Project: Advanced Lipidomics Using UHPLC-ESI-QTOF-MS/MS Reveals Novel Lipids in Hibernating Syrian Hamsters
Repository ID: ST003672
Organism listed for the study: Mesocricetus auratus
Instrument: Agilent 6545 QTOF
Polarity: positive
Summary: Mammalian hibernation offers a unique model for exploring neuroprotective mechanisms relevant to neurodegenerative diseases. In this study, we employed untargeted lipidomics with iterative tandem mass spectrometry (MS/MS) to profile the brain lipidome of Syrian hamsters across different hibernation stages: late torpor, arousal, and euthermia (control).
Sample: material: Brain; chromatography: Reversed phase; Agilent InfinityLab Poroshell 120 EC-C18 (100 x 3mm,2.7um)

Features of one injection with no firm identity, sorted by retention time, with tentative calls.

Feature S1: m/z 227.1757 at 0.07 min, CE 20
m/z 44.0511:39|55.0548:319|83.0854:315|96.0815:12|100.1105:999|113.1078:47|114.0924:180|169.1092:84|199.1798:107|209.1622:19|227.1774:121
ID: Composition C12H23N2O2+; not identified further.

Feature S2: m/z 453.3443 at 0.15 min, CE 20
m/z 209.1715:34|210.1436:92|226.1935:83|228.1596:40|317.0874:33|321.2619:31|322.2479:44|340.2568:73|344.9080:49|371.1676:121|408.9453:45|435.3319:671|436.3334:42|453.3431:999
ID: Losses from the precursor: H2O to 435.3319. Tentative formulas, best first: C24H45N4O4+ 0.24.

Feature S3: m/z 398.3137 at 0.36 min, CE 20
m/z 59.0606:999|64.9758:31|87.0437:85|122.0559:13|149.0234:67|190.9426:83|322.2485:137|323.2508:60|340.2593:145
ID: Tentative formulas, best first: C20H40N5O3+ 0.82. If right, neutral C20H39N5O3, [M+H]+. If C20H40N5O3+: main product ions: 340.2593 C18H34N3O3+, 322.2485 C18H32N3O2+, 149.0234 C8H5O3+, 87.0437 C4H7O2+, 59.0606 C2H7N2+.

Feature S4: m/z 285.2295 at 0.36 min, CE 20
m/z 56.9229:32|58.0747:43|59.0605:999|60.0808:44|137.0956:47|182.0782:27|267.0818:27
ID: Tentative formulas, best first: C14H29N4O2+ 0.63. If right, neutral C14H28N4O2, [M+H]+. If C14H29N4O2+: peaks explained: 137.0956 C9H13O+, 60.0808 C3H10N+, 59.0605 C2H7N2+.

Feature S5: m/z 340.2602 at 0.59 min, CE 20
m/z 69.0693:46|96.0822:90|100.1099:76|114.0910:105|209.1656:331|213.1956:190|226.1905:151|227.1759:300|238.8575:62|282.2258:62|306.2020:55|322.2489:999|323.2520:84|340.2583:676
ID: C18H34N3O3+; most likely C18H33N3O3 as [M+H]+. No structure assigned.
Peak formulas, by exact mass: 340.2583: C18H34N3O3+ (precursor); 322.2489: C18H32N3O2+ loss of H2O; 227.1759: C12H23N2O2+; 226.1905: C12H24N3O+; 213.1956: C12H25N2O+; 209.1656: C12H21N2O+; 114.0910: C6H12NO+; 69.0693: C5H9+
Ranked candidates for C18H33N3O3 [M+H]+: O=C1CCCCCNC(=O)CCCCCNC(=O)CCCCCN1 (20%); O=C1CCCCCNC(=O)CCCCC(=O)NCCCCCCN1 (in silico) (15%); none of these (65%)

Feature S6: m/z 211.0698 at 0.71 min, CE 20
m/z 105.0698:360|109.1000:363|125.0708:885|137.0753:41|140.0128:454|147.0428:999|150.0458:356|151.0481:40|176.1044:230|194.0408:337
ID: Low-mass fragments fit 125.0708 C6H9N2O+.

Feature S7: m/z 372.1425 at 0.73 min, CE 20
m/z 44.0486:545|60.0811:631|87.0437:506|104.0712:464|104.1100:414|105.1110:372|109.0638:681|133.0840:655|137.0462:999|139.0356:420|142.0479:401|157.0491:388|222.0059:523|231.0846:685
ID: Low-mass fragments fit 104.0712 C4H10NO2+, 87.0437 C4H7O2+, 60.0811 C3H10N+.

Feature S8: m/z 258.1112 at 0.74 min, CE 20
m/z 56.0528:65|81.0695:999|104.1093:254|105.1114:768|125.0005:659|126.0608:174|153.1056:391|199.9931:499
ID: Tentative composition C8H21NO6P+. Much of the strong signal is not assigned to this ion.

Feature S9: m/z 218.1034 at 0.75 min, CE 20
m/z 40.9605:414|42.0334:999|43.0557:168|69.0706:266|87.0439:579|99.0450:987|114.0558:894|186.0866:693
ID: Low-mass fragments fit 87.0439 C4H7O2+, 42.0334 C2H4N+.

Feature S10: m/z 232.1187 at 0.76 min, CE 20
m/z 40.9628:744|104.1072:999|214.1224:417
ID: Tentative composition C10H18NO5+. Much of the strong signal is not assigned to this ion.

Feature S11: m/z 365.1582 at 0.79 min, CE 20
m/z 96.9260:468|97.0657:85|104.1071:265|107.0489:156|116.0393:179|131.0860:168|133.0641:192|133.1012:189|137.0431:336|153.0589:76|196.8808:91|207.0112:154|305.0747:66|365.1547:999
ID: Low-mass fragments fit 133.1012 C10H13+, 131.0860 C10H11+, 107.0489 C7H7O+, 104.1071 C5H14NO+. Commonly read as 104.1071 (choline), though other structures fit.

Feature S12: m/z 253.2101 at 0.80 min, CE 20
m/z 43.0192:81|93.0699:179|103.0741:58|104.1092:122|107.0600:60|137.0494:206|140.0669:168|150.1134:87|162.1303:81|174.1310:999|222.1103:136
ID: No confident match or formula.

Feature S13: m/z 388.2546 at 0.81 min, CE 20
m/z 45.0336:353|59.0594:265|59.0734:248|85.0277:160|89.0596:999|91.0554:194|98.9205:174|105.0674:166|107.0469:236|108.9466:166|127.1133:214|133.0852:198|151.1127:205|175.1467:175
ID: Tentative composition C16H38NO9+.
Peak formulas, by exact mass: 133.0852: C6H13O3+; 89.0596: C4H9O2+; 85.0277: C4H5O2+; 45.0336: C2H5O+

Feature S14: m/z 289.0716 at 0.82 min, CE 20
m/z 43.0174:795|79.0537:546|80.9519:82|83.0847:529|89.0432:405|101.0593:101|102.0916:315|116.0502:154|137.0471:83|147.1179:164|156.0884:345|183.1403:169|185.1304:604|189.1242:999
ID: Low-mass fragments fit 102.0916 C5H12NO+, 79.0537 C6H7+, 43.0174 C2H3O+.

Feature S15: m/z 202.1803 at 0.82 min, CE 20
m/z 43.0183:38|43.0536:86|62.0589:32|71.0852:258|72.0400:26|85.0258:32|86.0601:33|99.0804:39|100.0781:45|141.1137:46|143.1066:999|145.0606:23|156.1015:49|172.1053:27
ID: C11H24NO2+; most likely C11H24NO2 as [M]+. No structure assigned. Class: Organonitrogen compounds.
Peak formulas, by exact mass: 143.1066: C8H15O2+ loss of C3H9N; 71.0852: C5H11+; 43.0536: C3H7+
Ranked candidates for C11H24NO2 [M]+: 2-(2,3-dimethylbutanoyloxy)ethyl-trimethylazanium, CC(C)C(C)C(=O)OCC[N+](C)(C)C (12%); Hexanoylcholine, CCCCCC(=O)OCC[N+](C)(C)C (8%); CCC(C)CC(=O)OCC[N+](C)(C)C (in silico) (5%); none of these (75%)
